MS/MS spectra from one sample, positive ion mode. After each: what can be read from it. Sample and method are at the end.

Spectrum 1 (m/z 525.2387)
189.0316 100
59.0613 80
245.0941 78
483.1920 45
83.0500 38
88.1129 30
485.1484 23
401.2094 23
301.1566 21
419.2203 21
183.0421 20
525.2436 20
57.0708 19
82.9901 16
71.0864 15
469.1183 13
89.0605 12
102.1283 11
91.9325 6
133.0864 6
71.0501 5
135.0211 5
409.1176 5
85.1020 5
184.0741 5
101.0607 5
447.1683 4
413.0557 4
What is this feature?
Mass differences fit C3H6 to 483.1920. Small ions: 102.1283 C6H16N+, 89.0605 C4H9O2+, 88.1129 C5H14N+, 71.0864 C5H11+, 59.0613 C2H7N2+, 57.0708 C4H9+. No confident formula. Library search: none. Retention 2.4 min.

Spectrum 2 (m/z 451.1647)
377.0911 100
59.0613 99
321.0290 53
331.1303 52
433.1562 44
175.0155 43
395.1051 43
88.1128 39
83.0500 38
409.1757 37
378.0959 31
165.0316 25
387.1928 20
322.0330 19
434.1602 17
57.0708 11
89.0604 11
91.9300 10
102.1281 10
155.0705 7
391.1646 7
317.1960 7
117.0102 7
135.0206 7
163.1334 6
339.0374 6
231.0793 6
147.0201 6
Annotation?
Mass differences fit H2O to 433.1562, C4H8 to 395.1051. Small ions: 163.1334 C8H19O3+, 102.1281 C6H16N+, 89.0604 C4H9O2+, 88.1128 C5H14N+, 59.0613 C2H7N2+, 57.0708 C4H9+. No confident formula. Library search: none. Retention 2.4 min.

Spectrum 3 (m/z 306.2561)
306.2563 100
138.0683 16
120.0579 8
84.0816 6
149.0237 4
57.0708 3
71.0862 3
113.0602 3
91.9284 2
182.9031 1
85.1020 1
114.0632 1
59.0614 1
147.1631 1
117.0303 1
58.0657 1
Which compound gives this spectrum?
Likely (3-chloro-2-hydroxypropyl)-dodecyl-dimethylazanium, CCCCCCCCCCCC[N+](C)(C)CC(O)CCl or a close isomer (C17H37ClNO, [M]+). Estimated probability 0.74. Retention 2.4 min.
Annotated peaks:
- 306.2563: precursor
- 138.0683: C5H13ClNO+
- 120.0579: C5H11ClN+
- 85.1020: C6H13+
- 84.0816: C5H10N+
- 71.0862: C5H11+
- 57.0708: C4H9+
Candidates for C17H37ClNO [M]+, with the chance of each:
- (3-chloro-2-hydroxypropyl)-dodecyl-dimethylazanium, CCCCCCCCCCCC[N+](C)(C)CC(O)CCl: 0.74
- not listed: 0.26

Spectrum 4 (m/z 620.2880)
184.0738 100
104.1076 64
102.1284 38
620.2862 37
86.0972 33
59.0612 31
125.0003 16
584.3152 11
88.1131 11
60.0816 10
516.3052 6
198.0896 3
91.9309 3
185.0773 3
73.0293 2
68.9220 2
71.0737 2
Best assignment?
Mass differences fit HCl to 584.3152. Small ions: 104.1076 C5H14NO+, 102.1284 C6H16N+, 88.1131 C5H14N+, 86.0972 C5H12N+, 60.0816 C3H10N+, 59.0612 C2H7N2+. Commonly read as 104.1076 (choline), though other structures fit. No confident formula. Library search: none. Retention 2.4 min.

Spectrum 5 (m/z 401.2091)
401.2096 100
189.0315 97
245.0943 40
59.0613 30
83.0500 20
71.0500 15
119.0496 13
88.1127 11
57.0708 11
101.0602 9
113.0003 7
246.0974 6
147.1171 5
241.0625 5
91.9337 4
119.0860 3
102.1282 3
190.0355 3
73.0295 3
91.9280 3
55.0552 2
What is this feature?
Best ion formula, uncertain: C20H34O6P+. Estimated probability 0.61. Retention 2.4 min.
Annotated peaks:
- 401.2096: precursor
- 245.0943: C11H18O4P+
- 241.0625: C11H14O4P+
- 189.0315: C7H10O4P+
- 147.1171: C11H15+
- 119.0496: C8H7O+
- 113.0003: CH6O4P+
- 101.0602: C5H9O2+
- 83.0500: C5H7O+
- 71.0500: C4H7O+
- 57.0708: C4H9+

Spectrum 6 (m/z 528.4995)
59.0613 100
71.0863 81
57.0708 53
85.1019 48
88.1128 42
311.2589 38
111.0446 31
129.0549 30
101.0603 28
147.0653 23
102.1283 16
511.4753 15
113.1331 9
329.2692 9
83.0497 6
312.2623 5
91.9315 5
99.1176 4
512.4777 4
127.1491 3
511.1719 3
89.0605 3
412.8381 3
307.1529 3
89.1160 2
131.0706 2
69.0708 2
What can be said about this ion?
The ion is C32H66NO4+. Likely class: Fatty Acyls. Estimated probability 0.95. Retention 2.4 min.
Annotated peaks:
- 511.4753: C32H63O4+ loss of NH3
- 329.2692: C19H37O4+
- 147.0653: C6H11O4+
- 129.0549: C6H9O3+
- 113.1331: C8H17+
- 111.0446: C6H7O2+
- 101.0603: C5H9O2+
- 85.1019: C6H13+
- 83.0497: C5H7O+
- 71.0863: C5H11+
- 57.0708: C4H9+

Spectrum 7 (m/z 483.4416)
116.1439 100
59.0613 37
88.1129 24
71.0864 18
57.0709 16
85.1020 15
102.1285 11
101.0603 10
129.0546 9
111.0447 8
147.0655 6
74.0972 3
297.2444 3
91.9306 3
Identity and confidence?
Best ion formula, uncertain: C30H59O4+. This scan alone may not settle the call. Some main peaks are unassigned, so the spectrum may be mixed. Retention 2.4 min.

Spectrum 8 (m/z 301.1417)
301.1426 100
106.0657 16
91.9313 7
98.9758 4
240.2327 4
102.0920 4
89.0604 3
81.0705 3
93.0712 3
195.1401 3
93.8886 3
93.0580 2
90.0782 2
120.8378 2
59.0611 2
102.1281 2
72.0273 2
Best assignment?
Small ions: 102.1281 C6H16N+, 93.0712 C7H9+, 89.0604 C4H9O2+, 81.0705 C6H9+, 59.0611 C2H7N2+. Commonly read as 89.0604 (polyethylene glycol unit), though other structures fit. No confident formula. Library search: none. Retention 2.4 min.

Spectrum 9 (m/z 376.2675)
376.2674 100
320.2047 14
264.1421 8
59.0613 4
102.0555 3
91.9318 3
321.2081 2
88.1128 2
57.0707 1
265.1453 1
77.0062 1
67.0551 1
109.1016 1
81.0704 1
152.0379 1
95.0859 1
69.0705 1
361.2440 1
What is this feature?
The ion is C17H39NNaO6+. Another ion of the same compound would help confirm this. Retention 2.4 min.

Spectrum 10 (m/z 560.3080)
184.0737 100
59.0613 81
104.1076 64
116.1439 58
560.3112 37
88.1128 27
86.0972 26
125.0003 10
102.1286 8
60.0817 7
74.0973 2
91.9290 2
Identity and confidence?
Tentatively the lipid LPC 18:1 (C26H52NO7P, [M+K]+). Estimated probability 0.50. Retention 2.4 min.
Annotated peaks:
- 560.3112: precursor
- 116.1439: C7H18N+
- 104.1076: C5H14NO+
- 102.1286: C6H16N+
- 88.1128: C5H14N+
- 86.0972: C5H12N+
- 60.0817: C3H10N+

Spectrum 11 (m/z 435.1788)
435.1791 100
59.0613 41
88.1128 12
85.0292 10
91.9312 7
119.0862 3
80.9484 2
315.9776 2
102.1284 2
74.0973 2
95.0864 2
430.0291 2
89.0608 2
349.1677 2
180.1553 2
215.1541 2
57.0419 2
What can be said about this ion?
Best ion formula, uncertain: C24H28NaO6+. Another ion of the same compound would help confirm this. Retention 2.4 min.

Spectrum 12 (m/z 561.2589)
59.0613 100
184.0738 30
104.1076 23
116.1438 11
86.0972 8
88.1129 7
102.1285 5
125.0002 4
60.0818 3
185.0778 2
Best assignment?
Small ions: 116.1438 C7H18N+, 104.1076 C5H14NO+, 102.1285 C6H16N+, 88.1129 C5H14N+, 86.0972 C5H12N+, 59.0613 C2H7N2+. Commonly read as 104.1076 (choline), though other structures fit. No confident formula. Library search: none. Retention 2.5 min.

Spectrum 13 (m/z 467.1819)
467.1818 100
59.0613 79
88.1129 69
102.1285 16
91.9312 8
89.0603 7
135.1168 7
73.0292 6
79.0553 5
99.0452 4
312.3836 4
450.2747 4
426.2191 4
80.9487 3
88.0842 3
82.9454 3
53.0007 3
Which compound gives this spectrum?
Best ion formula, uncertain: C25H32KO6+. Another ion of the same compound would help confirm this. Some main peaks are unassigned, so the spectrum may be mixed. Retention 2.5 min.

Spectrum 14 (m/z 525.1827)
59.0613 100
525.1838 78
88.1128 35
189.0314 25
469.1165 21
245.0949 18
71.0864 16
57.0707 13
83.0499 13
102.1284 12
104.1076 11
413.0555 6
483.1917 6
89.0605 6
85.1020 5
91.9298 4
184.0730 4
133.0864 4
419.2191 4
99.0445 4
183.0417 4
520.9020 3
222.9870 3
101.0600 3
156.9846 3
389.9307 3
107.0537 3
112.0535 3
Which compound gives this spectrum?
Small ions: 104.1076 C5H14NO+, 102.1284 C6H16N+, 89.0605 C4H9O2+, 88.1128 C5H14N+, 85.1020 C6H13+, 71.0864 C5H11+, 59.0613 C2H7N2+, 57.0707 C4H9+. Tentative formulas, best first: C32H26N2NaO4+, score 0.25; C26H29N4O6S+, score 0.09. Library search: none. Retention 2.5 min.

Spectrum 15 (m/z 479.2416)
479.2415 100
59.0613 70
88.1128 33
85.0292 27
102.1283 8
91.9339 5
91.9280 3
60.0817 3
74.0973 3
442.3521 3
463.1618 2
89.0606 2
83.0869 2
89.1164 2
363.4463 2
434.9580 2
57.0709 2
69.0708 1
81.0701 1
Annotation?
Best ion formula, uncertain: C24H40KO7+. Another ion of the same compound would help confirm this. Retention 2.5 min.

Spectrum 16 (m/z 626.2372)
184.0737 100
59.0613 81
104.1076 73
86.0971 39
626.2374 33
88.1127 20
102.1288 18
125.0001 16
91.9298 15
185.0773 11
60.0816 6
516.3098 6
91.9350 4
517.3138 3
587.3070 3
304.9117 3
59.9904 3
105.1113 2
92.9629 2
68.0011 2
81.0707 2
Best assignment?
Small ions: 104.1076 C5H14NO+, 102.1288 C6H16N+, 88.1127 C5H14N+, 86.0971 C5H12N+, 60.0816 C3H10N+, 59.0613 C2H7N2+. Commonly read as 104.1076 (choline), though other structures fit. No confident formula. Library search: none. Retention 2.5 min.

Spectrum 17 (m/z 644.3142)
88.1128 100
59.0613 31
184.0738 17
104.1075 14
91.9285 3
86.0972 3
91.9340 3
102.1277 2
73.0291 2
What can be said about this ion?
Small ions: 104.1075 C5H14NO+, 88.1128 C5H14N+, 59.0613 C2H7N2+. No confident formula. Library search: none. Retention 2.5 min.

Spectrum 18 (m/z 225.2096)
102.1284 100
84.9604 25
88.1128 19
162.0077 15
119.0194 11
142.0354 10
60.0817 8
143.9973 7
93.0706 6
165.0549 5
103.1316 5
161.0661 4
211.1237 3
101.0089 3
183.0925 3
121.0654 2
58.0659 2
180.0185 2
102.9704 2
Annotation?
Small ions: 102.1284 C6H16N+, 88.1128 C5H14N+, 60.0817 C3H10N+. No confident formula. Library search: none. Retention 2.5 min.

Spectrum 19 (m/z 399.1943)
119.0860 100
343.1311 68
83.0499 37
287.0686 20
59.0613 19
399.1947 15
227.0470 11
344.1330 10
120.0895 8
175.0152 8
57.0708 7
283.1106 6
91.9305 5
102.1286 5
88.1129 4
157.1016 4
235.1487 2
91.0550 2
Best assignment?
Mass differences fit C4H8 to 343.1311. Small ions: 59.0613 C2H7N2+, 57.0708 C4H9+. No confident formula. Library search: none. Retention 2.5 min.

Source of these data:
Sample origin: Homo sapiens
Acquired on: Q-Exactive
Preparation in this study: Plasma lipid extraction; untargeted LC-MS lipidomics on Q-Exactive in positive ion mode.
Clinical group: normal control
Method: positive mode LC-MS, Q-Exactive
Material: plasma
Title: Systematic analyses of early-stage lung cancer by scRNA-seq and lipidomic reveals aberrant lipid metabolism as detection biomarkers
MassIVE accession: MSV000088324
